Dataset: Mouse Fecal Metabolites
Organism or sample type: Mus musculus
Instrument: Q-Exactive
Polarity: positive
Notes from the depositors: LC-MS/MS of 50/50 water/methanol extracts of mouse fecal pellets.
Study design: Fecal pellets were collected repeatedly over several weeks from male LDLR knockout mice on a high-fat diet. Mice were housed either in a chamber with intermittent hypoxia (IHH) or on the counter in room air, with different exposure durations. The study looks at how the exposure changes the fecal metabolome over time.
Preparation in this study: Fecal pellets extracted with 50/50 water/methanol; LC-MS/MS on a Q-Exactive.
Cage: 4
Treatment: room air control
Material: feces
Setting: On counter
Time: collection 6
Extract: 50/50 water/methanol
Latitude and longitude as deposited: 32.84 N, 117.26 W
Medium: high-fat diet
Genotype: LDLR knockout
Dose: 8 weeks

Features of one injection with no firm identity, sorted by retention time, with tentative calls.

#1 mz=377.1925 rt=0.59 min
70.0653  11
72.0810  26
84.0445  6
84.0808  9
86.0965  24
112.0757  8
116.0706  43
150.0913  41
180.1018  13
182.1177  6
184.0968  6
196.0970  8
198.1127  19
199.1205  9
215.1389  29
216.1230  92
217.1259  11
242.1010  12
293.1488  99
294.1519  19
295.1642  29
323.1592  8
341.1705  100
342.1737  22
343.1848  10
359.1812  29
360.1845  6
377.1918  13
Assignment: Likely formula C16H28N2O8 ([M+H]+, ion C16H29N2O8+). Estimated probability 0.88.
Fragment ions: 70.0653: C4H8N+; 72.0810: C4H10N+; 84.0445: C4H6NO+; 84.0808: C5H10N+; 86.0965: C5H12N+; 112.0757: C6H10NO+; 116.0706: C5H10NO2+; 150.0913: C9H12NO+; 180.1018: C10H14NO2+ loss of C6H15NO6; 182.1177: C10H16NO2+ loss of C6H13NO6; 184.0968: C9H14NO3+ loss of C7H15NO5; 196.0970: C10H14NO3+ loss of C6H15NO5; 198.1127: C10H16NO3+ loss of C6H13NO5; 215.1389: C10H19N2O3+ loss of C6H10O5; 216.1230: C10H18NO4+ loss of C6H11NO4; 242.1010: C11H16NO5+ loss of C5H13NO3; 293.1488: C15H21N2O4+ loss of CH8O4; 295.1642: C15H23N2O4+ loss of CH6O4; 323.1592: C16H23N2O5+ loss of 3 H2O; 341.1705: C16H25N2O6+ loss of 2 H2O; 359.1812: C16H27N2O7+ loss of H2O; 377.1918: precursor
Ranked candidates for C16H28N2O8 [M+H]+: CC(C)C(NCC(=O)C(O)C(O)C(O)CO)C(=O)N1CCCC1C(=O)O (in silico): 0.09; CC(C)C(NCC1(O)OC(CO)C(O)C1O)C(=O)N1CCCC1C(=O)O (in silico): 0.05; none of these: 0.86

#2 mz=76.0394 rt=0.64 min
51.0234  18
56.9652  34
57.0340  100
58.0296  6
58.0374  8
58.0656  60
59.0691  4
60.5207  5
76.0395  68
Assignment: Ion formula C2H6NO2+; adduct and structure open. Much of the strong signal is not assigned to this ion.

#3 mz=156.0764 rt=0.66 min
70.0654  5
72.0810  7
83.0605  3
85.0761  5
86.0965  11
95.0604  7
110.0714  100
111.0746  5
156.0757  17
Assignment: Likely histidine, NC(Cc1c[nH]cn1)C(=O)O (C6H9N3O2, [M+H]+). Likely class: Carboxylic acids and derivatives. Estimated probability 0.80.
Fragment ions: 70.0654: C4H8N+ loss of C2H2N2O2; 72.0810: C4H10N+ loss of C2N2O2; 85.0761: C4H9N2+ loss of C2HNO2; 95.0604: C5H7N2+ loss of CH3NO2; 110.0714: C5H8N3+ histidine immonium; 156.0757: precursor
Ranked candidates for C6H9N3O2 [M+H]+: histidine, NC(Cc1c[nH]cn1)C(=O)O: 0.80; none of these: 0.20

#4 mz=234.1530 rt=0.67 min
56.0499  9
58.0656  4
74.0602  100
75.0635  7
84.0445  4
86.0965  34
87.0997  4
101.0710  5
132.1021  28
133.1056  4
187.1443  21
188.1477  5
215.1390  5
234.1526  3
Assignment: [M+H]+ of C10H20N2O4; a weak lead is Ile-Thr, CCC(C)C(N)C(=O)NC(C(=O)O)C(C)O or something close to it. The selected precursor is its M+1 isotope peak. Estimated probability 0.50.

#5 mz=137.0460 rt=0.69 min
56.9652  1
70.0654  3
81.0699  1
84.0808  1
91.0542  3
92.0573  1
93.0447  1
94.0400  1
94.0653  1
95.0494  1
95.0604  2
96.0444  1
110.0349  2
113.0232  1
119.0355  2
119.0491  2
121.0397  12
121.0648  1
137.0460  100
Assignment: Likely formula C5H4N4O ([M+H]+, ion C5H5N4O+).

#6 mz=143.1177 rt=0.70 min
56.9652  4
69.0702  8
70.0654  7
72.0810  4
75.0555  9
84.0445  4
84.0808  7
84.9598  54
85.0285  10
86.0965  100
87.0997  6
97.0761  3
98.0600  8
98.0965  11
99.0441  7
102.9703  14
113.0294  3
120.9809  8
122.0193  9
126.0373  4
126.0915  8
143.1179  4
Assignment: Tentative composition C7H15N2O+. Estimated probability 0.81.
Fragment ions: 69.0702: C5H9+ loss of C2H6N2O; 70.0654: C4H8N+ loss of C3H7NO; 72.0810: C4H10N+ loss of C3H5NO; 75.0555: C2H7N2O+ loss of C5H8; 84.0445: C4H6NO+ loss of C3H9N; 84.0808: C5H10N+ loss of C2H5NO; 86.0965: C5H12N+ loss of C2H3NO; 98.0600: C5H8NO+ loss of C2H7N; 98.0965: C6H12N+ loss of CH3NO; 126.0915: C7H12NO+ loss of NH3; 143.1179: precursor

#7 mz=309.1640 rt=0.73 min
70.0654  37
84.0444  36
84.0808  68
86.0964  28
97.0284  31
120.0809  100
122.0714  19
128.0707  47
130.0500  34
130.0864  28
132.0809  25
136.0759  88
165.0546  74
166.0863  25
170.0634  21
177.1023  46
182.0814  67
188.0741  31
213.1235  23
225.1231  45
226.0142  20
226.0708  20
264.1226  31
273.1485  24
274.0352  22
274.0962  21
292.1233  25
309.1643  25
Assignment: Likely formula C12H24N2O7 ([M+H]+, ion C12H25N2O7+). Estimated probability 0.74.
Fragment ions: 70.0654: C4H8N+; 84.0444: C4H6NO+; 84.0808: C5H10N+; 86.0964: C5H12N+; 97.0284: C5H5O2+; 120.0809: C8H10N+ loss of C4H15NO7; 128.0707: C6H10NO2+ loss of C6H15NO5; 130.0500: C5H8NO3+ loss of C7H17NO4; 130.0864: C6H12NO2+ loss of C6H13NO5; 132.0809: C9H10N+ loss of C3H15NO7; 136.0759: C8H10NO+ loss of C4H15NO6; 165.0546: C9H9O3+ loss of C3H16N2O4; 166.0863: C9H12NO2+ loss of C3H13NO5; 177.1023: C10H13N2O+ loss of C2H12O6; 182.0814: C9H12NO3+ loss of C3H13NO4; 213.1235: C10H17N2O3+ loss of C2H8O4; 225.1231: C11H17N2O3+ loss of CH8O4; 309.1643: precursor
Ranked candidates for C12H24N2O7 [M+H]+: fructosyl-lysine, NC(CCCCNCC(=O)C(O)C(O)C(O)CO)C(=O)O: 0.18; NC(CCCCNC1OC(CO)C(O)C(O)C1O)C(=O)O: 0.04; none of these: 0.78

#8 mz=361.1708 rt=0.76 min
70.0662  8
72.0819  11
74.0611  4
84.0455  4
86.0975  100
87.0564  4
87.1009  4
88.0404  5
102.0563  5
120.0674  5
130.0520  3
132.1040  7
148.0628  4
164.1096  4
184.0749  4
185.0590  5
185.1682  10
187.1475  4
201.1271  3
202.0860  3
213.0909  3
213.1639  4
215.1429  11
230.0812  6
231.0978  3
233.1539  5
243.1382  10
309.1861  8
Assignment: Ion formula C14H25N4O7+; adduct and structure open. A better scan would help confirm this.

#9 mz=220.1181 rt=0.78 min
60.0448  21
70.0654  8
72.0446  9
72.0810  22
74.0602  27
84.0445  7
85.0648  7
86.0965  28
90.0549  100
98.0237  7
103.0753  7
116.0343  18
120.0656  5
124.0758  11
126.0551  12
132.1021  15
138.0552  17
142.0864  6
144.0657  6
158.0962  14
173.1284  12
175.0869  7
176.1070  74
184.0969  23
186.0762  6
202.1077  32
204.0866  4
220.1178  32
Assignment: Likely pantothenic acid, CC(C)(CO)C(O)C(=O)NCCC(=O)O (C9H17NO5, [M+H]+). Estimated probability 0.81.
Fragment ions: 60.0448: C2H6NO+ loss of C7H12O4; 70.0654: C4H8N+ loss of C5H10O5; 72.0446: C3H6NO+ loss of C6H12O4; 72.0810: C4H10N+ loss of C5H8O5; 74.0602: C3H8NO+ loss of C6H10O4; 84.0445: C4H6NO+ loss of C5H12O4; 85.0648: C5H9O+ loss of C4H9NO4; 86.0965: C5H12N+ loss of C4H6O5; 90.0549: C3H8NO2+ loss of C6H10O3; 98.0237: C4H4NO2+ loss of C5H14O3; 103.0753: C5H11O2+ loss of C4H7NO3; 116.0343: C4H6NO3+ loss of C5H12O2; 120.0656: C4H10NO3+ loss of C5H8O2; 124.0758: C7H10NO+ loss of C2H8O4; 126.0551: C6H8NO2+ loss of C3H10O3; 132.1021: C6H14NO2+ loss of C3H4O3; 138.0552: C7H8NO2+ loss of C2H10O3; 142.0864: C7H12NO2+ loss of C2H6O3; 144.0657: C6H10NO3+ loss of C3H8O2; 184.0969: C9H14NO3+ loss of 2 H2O; 186.0762: C8H12NO4+ loss of CH6O; 202.1077: C9H16NO4+ loss of H2O; 204.0866: C8H14NO5+ loss of CH4; 220.1178: precursor
Ranked candidates for C9H17NO5 [M+H]+: pantothenic acid, CC(C)(CO)C(O)C(=O)NCCC(=O)O: 0.81; CC(C)(CO)C(O)C(=O)OCCC(N)=O: 0.04; none of these: 0.15

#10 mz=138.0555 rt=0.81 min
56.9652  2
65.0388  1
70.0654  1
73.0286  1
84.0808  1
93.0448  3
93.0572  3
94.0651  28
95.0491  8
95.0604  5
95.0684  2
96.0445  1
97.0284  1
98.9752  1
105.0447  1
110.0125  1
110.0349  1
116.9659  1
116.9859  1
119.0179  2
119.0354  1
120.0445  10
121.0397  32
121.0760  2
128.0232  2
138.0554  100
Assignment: Ion formula C7H8NO2+; adduct and structure open. Possibly formed in the source. Estimated probability 1.00.
Fragment ions: 65.0388: C5H5+ loss of C2H3NO2; 94.0651: C6H8N+ loss of CO2; 95.0491: C6H7O+ loss of HNCO; 120.0445: C7H6NO+ loss of H2O; 138.0554: precursor

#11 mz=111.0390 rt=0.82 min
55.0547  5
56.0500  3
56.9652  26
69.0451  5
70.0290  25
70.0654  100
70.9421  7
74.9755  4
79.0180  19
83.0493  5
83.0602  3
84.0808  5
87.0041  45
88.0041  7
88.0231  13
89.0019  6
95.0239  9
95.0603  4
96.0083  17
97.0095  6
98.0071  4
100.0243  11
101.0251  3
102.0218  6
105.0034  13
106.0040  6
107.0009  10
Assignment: Formula: undetermined. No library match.

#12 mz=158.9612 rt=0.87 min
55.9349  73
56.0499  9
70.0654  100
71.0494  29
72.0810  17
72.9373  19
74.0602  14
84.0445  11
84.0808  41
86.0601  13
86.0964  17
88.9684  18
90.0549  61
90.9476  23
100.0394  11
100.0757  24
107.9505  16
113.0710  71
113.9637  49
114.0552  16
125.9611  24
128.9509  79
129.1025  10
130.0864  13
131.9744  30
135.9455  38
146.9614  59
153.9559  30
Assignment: Likely iron adduct ion: FeC3H5NO3+. Estimated probability 0.97.

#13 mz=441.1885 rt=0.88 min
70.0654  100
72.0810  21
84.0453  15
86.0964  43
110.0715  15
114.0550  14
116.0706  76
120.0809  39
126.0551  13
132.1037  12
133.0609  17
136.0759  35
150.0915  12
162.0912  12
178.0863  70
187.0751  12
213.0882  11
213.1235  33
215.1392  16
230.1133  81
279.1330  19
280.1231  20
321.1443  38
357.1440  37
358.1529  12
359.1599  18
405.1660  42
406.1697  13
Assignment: Likely formula C20H28N2O9 ([M+H]+, ion C20H29N2O9+). Likely class: Carboxylic acids and derivatives. Estimated probability 0.84.
Fragment ions: 70.0654: C4H8N+; 72.0810: C4H10N+; 84.0453: C4H6NO+; 86.0964: C5H12N+; 114.0550: C5H8NO2+; 116.0706: C5H10NO2+; 120.0809: C8H10N+; 126.0551: C6H8NO2+; 133.0609: C4H9N2O3+; 136.0759: C8H10NO+; 150.0915: C9H12NO+; 162.0912: C10H12NO+; 178.0863: C10H12NO2+; 187.0751: C12H11O2+; 213.0882: C9H13N2O4+; 213.1235: C10H17N2O3+; 215.1392: C10H19N2O3+; 279.1330: C14H19N2O4+ loss of C6H10O5; 321.1443: C16H21N2O5+ loss of C4H8O4; 357.1440: C19H21N2O5+ loss of CH8O4; 358.1529: C19H22N2O5+•; 359.1599: C19H23N2O5+ loss of CH6O4; 405.1660: C20H25N2O7+ loss of 2 H2O
Ranked candidates for C20H28N2O9 [M+H]+: NC(Cc1ccc(O)cc1)C(=O)N1CCCC1C(=O)OCC1OC(O)C(O)C(O)C1O: 0.12; O=C(O)C1CCCN1C(=O)C(Cc1ccc(O)cc1)NCC1(O)OC(CO)C(O)C1O (in silico): 0.07; none of these: 0.81

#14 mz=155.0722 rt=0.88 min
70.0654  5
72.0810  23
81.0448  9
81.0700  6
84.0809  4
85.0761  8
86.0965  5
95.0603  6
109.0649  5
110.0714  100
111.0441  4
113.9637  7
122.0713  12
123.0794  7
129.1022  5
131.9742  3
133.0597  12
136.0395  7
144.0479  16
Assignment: By mass alone: 81.0700 C6H9+. Formula: undetermined. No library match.

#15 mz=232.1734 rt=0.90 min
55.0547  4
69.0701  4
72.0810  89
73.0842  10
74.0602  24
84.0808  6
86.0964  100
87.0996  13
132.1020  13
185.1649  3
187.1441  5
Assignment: [M+H]+ of C11H22N2O3; a weak lead is H-Ile-Val-OH, CCC(C)C(N)C(=O)NC(C(=O)O)C(C)C or something close to it. Likely class: Carboxylic acids and derivatives. The selected precursor is its M+1 isotope peak. Estimated probability 0.66.

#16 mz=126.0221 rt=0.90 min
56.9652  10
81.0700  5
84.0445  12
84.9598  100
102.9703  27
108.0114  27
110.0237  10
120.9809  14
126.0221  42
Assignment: Ion formula C2H8NO3S+; adduct and structure open. Much of the strong signal is not assigned to this ion.

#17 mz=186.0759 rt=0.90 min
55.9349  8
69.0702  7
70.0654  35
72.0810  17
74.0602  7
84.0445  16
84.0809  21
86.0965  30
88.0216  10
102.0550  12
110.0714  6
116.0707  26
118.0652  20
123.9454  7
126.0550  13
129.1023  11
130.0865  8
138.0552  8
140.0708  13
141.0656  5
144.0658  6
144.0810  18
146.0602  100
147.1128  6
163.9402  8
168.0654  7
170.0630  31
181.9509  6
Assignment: Ion formula C8H12NO4+; adduct and structure open. A better scan would help confirm this. Estimated probability 0.97.
Fragment ions: 69.0702: C5H9+ loss of C3H3NO4; 70.0654: C4H8N+ loss of C4H4O4; 72.0810: C4H10N+ loss of C4H2O4; 74.0602: C3H8NO+ loss of C5H4O3; 84.0445: C4H6NO+ loss of C4H6O3; 84.0809: C5H10N+ loss of C3H2O4; 86.0965: C5H12N+ loss of C3O4; 102.0550: C4H8NO2+ loss of C4H4O2; 116.0707: C5H10NO2+ loss of C3H2O2; 126.0550: C6H8NO2+ loss of C2H4O2; 130.0865: C6H12NO2+ loss of C2O2; 138.0552: C7H8NO2+ loss of CH4O2; 140.0708: C7H10NO2+ loss of CH2O2; 144.0658: C6H10NO3+ loss of C2H2O; 168.0654: C8H10NO3+ loss of H2O

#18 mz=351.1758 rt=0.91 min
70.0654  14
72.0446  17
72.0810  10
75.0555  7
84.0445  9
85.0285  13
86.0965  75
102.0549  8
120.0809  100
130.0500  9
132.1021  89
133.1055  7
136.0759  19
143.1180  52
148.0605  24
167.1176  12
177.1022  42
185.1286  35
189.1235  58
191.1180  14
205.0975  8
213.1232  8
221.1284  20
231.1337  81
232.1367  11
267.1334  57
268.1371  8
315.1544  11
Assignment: Likely formula C14H26N2O8 ([M+H]+, ion C14H27N2O8+). Estimated probability 0.71.
Fragment ions: 70.0654: C4H8N+; 72.0446: C3H6NO+; 72.0810: C4H10N+; 75.0555: C2H7N2O+; 84.0445: C4H6NO+; 85.0285: C4H5O2+; 86.0965: C5H12N+; 102.0549: C4H8NO2+; 120.0809: C8H10N+; 130.0500: C5H8NO3+; 132.1021: C6H14NO2+; 136.0759: C8H10NO+; 143.1180: C7H15N2O+; 148.0605: C5H10NO4+; 167.1176: C9H15N2O+ loss of C5H12O7; 177.1022: C10H13N2O+ loss of C4H14O7; 185.1286: C9H17N2O2+ loss of C5H10O6; 189.1235: C8H17N2O3+ loss of C6H10O5; 191.1180: C11H15N2O+ loss of C3H12O7; 205.0975: C11H13N2O2+ loss of C3H14O6; 213.1232: C10H17N2O3+ loss of C4H10O5; 221.1284: C12H17N2O2+ loss of C2H10O6; 231.1337: C10H19N2O4+ loss of C4H8O4; 267.1334: C13H19N2O4+ loss of CH8O4; 315.1544: C14H23N2O6+ loss of 2 H2O

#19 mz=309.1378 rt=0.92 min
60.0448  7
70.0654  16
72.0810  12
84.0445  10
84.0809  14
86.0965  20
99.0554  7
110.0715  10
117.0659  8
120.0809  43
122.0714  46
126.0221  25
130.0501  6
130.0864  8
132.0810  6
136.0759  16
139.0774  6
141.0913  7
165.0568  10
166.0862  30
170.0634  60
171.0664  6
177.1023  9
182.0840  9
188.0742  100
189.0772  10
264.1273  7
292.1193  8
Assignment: Tentatively Cc1ncc(C[n+]2c(CCO)sc(CCO)c2C)c(N)n1 (C14H21N4O2S, [M]+). Likely class: Diazines. Estimated probability 0.53.
Fragment ions: 60.0448: C2H6NO+; 70.0654: C4H8N+; 72.0810: C4H10N+; 84.0445: C4H6NO+; 84.0809: C5H10N+; 86.0965: C5H12N+; 99.0554: C4H7N2O+; 110.0715: C5H8N3+ loss of C9H13NO2S; 117.0659: C4H9N2O2+ loss of C10H12N2S; 120.0809: C8H10N+ loss of C6H11N3O2S; 122.0714: C6H8N3+ loss of C8H13NO2S; 130.0864: C6H12NO2+ loss of C8H9N3S; 132.0810: C9H10N+ loss of C5H11N3O2S; 136.0759: C8H10NO+ loss of C6H11N3OS; 141.0913: C8H13O2+ loss of C6H8N4S; 166.0862: C9H12NO2+ loss of C5H9N3S; 170.0634: C8H12NOS+ loss of C6H9N3O; 177.1023: C10H13N2O+ loss of C4H8N2OS; 188.0742: C8H14NO2S+ loss of C6H7N3
Ranked candidates for C14H21N4O2S [M]+: Cc1ncc(C[n+]2c(CCO)sc(CCO)c2C)c(N)n1: 0.53; Cc1ncc(C[n+]2c(C(C)O)sc(CCO)c2C)c(N)n1: 0.03; none of these: 0.44
